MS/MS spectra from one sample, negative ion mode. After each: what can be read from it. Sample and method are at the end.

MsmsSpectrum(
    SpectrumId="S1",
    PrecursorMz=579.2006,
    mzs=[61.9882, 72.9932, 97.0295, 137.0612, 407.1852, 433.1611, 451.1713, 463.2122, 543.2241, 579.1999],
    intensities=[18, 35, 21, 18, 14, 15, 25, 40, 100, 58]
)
Neutral losses: HCl to 543.2241. Small ions: 137.0612 C8H9O2-, 97.0295 C5H5O2-, 72.9932 C2HO3-. Formula: undetermined. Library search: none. Energy setting: 27.5.

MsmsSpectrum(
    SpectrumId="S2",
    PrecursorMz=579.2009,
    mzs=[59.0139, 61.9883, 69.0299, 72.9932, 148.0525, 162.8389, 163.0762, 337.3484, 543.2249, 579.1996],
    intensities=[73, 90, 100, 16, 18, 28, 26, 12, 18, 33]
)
Neutral losses: HCl to 543.2249. Small ions: 72.9932 C2HO3-, 59.0139 C2H3O2-. Formula: undetermined. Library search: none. Energy setting: 27.5.

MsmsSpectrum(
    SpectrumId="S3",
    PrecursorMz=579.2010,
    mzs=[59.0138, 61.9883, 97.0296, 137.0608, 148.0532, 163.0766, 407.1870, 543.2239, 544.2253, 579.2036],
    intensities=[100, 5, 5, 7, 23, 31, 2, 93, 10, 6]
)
Neutral losses: HCl to 543.2239. Best ion formula, uncertain: C29H36ClO10-. Energy setting: 27.5.

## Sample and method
Source given for the study: Schisandra chinensis
MS platform: Q Exactive
Dataset: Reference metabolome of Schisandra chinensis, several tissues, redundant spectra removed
